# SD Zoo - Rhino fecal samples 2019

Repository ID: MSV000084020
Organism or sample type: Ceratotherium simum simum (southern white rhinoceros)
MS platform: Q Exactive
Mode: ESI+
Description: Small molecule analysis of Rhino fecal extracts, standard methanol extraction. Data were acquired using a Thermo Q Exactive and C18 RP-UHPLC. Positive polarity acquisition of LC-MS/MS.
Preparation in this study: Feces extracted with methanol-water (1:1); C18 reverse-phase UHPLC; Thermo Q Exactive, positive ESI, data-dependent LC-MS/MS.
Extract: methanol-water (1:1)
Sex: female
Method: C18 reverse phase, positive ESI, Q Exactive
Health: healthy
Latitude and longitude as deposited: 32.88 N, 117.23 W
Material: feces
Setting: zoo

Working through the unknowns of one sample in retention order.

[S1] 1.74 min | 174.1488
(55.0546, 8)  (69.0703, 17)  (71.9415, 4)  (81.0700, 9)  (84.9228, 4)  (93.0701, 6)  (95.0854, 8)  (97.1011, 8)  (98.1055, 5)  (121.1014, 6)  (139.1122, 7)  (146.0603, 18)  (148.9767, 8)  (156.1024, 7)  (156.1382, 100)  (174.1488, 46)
Tentatively 9-aminononanoic acid, NCCCCCCCCC(=O)O (C9H19NO2, [M+H]+).
Peak formulas, by exact mass: 55.0546: C4H7+ (C5H13NO2 lost) | 69.0703: C5H9+ (C4H11NO2 lost) | 81.0700: C6H9+ (C3H11NO2 lost) | 93.0701: C7H9+ (C2H11NO2 lost) | 95.0854: C7H11+ (C2H9NO2 lost) | 97.1011: C7H13+ (C2H7NO2 lost) | 121.1014: C9H13+ (2 H2O + NH3 lost) | 139.1122: C9H15O+ (H2O + NH3 lost) | 156.1382: C9H18NO+ (H2O lost) | 174.1488: C9H20NO2+ precursor
Structure candidates for C9H19NO2 [M+H]+, most likely first: 9-aminononanoic acid, NCCCCCCCCC(=O)O 65% | something else 35%

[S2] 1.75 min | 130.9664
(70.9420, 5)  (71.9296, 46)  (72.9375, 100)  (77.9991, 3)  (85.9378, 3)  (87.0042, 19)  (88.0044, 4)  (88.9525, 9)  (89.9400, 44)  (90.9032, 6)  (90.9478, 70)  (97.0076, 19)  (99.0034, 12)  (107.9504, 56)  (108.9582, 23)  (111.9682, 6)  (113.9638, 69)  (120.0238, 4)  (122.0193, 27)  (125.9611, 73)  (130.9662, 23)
Reads as iron adduct ion (FeC2H5NO2+).

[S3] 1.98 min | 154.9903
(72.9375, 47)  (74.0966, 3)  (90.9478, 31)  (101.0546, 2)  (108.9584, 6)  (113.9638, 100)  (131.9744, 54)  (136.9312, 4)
Likely inorganic or metal-containing ion.

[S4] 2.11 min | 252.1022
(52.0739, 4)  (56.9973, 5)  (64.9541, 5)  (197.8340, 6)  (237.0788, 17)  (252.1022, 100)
Tentative composition C16H14NO2+.
Peak formulas, by exact mass: 56.9973: C2HO2+ (C14H13N lost) | 237.0788: C15H11NO2+• | 252.1022: C16H14NO2+ precursor
Structure candidates for C16H13NO2 [M+H]+, most likely first: 3-methoxy-2-phenylquinolin-8-ol, COc1cc2cccc(O)c2nc1-c1ccccc1 6% | 4-Hydroxy-8-methoxy-2-phenylquinoline, COc1cccc2c(=O)cc(-c3ccccc3)[nH]c12 4% | something else 90%

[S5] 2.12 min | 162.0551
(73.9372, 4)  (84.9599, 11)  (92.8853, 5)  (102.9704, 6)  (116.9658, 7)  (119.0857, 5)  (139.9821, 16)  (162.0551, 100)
The ion is C9H8NO2+. This scan alone may not settle the call.

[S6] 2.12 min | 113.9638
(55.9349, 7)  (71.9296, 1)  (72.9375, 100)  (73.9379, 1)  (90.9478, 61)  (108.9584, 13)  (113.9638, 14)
Reads as iron adduct ion (FeC2H4NO+).

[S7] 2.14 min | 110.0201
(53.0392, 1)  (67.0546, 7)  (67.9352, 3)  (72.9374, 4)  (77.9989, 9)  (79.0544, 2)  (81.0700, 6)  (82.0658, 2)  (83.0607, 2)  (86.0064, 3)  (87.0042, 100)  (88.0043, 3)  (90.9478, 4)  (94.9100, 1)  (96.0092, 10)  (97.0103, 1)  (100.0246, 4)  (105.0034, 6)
Reads as magnesium adduct ion (MgC2H4N3O+). This scan alone may not settle the call.

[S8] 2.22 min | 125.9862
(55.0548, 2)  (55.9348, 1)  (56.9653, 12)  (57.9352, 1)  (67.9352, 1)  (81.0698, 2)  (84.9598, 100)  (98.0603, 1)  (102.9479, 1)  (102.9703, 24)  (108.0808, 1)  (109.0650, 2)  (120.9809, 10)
Reads as calcium adduct ion (CaC3H4NO2+).

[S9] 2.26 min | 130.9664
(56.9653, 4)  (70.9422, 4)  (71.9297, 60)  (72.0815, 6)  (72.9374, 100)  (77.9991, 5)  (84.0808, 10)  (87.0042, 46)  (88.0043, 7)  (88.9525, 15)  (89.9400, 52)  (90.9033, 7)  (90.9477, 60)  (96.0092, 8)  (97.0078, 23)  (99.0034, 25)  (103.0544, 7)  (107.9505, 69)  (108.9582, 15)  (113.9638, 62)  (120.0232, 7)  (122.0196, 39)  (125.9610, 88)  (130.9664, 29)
Reads as iron adduct ion (FeC2H5NO2+).

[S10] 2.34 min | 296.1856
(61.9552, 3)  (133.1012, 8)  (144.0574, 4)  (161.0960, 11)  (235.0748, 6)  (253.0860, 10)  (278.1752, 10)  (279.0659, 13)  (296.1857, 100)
Tentative composition C16H26NO4+. This scan alone may not settle the call.
Peak formulas, by exact mass: 133.1012: C10H13+ (C6H13NO4 lost) | 144.0574: C10H8O+• | 161.0960: C11H13O+ (C5H13NO3 lost) | 278.1752: C16H24NO3+ (H2O lost) | 296.1857: C16H26NO4+ precursor
Structure candidates for C16H22O4 [M+NH4]+, most likely first: C=C(C)C(=O)OC1(c2ccc(COC)o2)CCCCC1 26% | something else 74%

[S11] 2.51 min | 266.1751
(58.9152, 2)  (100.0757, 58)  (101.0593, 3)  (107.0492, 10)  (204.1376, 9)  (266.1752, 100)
C15H24NO3+; most likely C15H23NO3 as [M+H]+. No structure assigned.
Peak formulas, by exact mass: 100.0757: C5H10NO+ (C10H14O2 lost) | 101.0593: C5H9O2+ (C10H15NO lost) | 107.0492: C7H7O+ (C8H17NO2 lost) | 204.1376: C13H18NO+ (C2H6O2 lost) | 266.1752: C15H24NO3+ precursor

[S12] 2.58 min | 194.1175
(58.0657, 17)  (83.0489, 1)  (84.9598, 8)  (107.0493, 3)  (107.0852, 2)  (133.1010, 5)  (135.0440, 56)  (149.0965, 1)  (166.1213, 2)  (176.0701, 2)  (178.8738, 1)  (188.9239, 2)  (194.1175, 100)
Tentatively (4-carboxyphenyl)methyl-trimethylazanium, C[N+](C)(C)Cc1ccc(C(=O)O)cc1 (C11H16NO2, [M]+).
Peak formulas, by exact mass: 58.0657: C3H8N+ (C8H8O2 lost) | 107.0493: C7H7O+ (C4H9NO lost) | 133.1010: C10H13+ (CH3NO2 lost) | 135.0440: C8H7O2+ (C3H9N lost) | 194.1175: C11H16NO2+ precursor
Structure candidates for C11H16NO2 [M]+, most likely first: (4-carboxyphenyl)methyl-trimethylazanium, C[N+](C)(C)Cc1ccc(C(=O)O)cc1 56% | (3-carboxyphenyl)methyl-trimethylazanium, C[N+](C)(C)Cc1cccc(C(=O)O)c1 6% | something else 38%

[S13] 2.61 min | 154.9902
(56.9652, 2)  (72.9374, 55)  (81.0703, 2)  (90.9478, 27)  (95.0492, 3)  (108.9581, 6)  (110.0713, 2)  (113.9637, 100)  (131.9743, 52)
Likely inorganic or metal-containing ion.

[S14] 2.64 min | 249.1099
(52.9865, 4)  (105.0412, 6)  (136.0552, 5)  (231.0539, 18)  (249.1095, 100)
Tentative composition C12H18NaO4+.

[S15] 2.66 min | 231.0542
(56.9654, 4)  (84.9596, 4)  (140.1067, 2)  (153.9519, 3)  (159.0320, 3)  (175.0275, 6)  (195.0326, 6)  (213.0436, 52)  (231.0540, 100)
Likely metal adduct ion.

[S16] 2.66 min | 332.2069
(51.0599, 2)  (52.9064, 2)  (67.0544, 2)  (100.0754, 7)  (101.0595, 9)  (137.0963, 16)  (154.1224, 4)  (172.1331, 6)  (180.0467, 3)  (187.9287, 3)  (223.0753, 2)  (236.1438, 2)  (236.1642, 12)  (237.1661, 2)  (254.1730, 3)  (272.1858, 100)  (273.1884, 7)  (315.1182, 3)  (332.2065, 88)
C16H30NO6+; most likely C16H29NO6 as [M+H]+. No structure assigned.
Peak formulas, by exact mass: 100.0754: C5H10NO+ | 101.0595: C5H9O2+ | 137.0963: C9H13O+ (C7H17NO5 lost) | 154.1224: C9H16NO+ (C7H14O5 lost) | 172.1331: C9H18NO2+ (C7H12O4 lost) | 236.1642: C14H22NO2+ (C2H8O4 lost) | 272.1858: C14H26NO4+ (C2H4O2 lost) | 332.2065: C16H30NO6+ precursor

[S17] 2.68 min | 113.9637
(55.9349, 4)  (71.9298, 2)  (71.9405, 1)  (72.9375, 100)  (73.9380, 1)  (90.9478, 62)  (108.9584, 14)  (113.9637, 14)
Reads as iron adduct ion (FeC2H4NO+).

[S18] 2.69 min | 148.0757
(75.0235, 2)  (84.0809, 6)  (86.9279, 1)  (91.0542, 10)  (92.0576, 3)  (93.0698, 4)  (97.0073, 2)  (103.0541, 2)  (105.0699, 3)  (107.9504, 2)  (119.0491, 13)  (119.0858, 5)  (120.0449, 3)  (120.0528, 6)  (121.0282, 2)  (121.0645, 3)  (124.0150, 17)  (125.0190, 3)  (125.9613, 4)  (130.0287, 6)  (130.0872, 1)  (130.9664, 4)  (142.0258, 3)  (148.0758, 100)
Tentative composition C9H10NO+.

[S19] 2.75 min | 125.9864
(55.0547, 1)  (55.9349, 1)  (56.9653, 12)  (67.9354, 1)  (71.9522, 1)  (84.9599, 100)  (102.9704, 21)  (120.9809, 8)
Reads as calcium adduct ion (CaC3H4NO2+).
